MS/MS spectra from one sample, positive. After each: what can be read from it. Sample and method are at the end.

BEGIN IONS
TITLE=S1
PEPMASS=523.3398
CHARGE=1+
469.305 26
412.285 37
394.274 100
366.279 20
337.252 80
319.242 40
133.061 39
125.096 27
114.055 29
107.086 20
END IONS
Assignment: [M+H]+ of C28H46N2O7; probably CC(CCC(=O)NCC(=O)NCC(=O)O)C1CCC2C3C(O)CC4CC(O)CCC4(C)C3CC(O)C12C or a near isomer. tR 3.7 min.
Fragment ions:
  107.086 C8H11+
  114.055 C5H8NO2+
  125.096 C8H13O+
  133.061 C4H9N2O3+
  366.279 C25H36NO+
  394.274 C26H36NO2+
  412.285 C26H38NO3+
  469.305 C28H41N2O4+

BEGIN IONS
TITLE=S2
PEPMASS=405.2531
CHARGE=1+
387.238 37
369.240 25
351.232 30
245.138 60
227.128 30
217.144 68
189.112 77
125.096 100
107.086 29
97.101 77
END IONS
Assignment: Fragments with one fitting formula: 107.086 C8H11+, 97.101 C7H13+. tR 3.7 min.

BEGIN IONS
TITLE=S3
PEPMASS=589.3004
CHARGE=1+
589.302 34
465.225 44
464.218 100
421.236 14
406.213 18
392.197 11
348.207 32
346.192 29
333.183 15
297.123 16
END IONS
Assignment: C33H41N4O6+; most likely C33H40N4O6 as [M+H]+. No structure assigned. tR 3.8 min.
Fragment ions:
  297.123 C17H17N2O3+
  346.192 C22H24N3O+
  348.207 C22H26N3O+
  392.197 C23H26N3O3+
  406.213 C24H28N3O3+
  464.218 C26H30N3O5+
  465.225 C28H33O6+
  589.302 C33H41N4O6+ (precursor)
Possible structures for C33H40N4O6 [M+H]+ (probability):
  CC=C1C(=CC2=NC(=Cc3[nH]c(CC4NC(=O)C(CC)=C4C)c(C)c3CCC(=O)O)C(CCC(=O)O)=C2C)NC(=O)C1C (in silico) (10%)
  other (90%)

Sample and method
Organism: Homo sapiens
Acquired on: Q Exactive
Extract: ethanol-water (9:1)
Method: C18 positive ESI, Q Exactive
Material: feces
Clinical group: healthy
Dataset: Amerindians UrbanizationGradient
Tags: feces, urine, skin, urban
Accession: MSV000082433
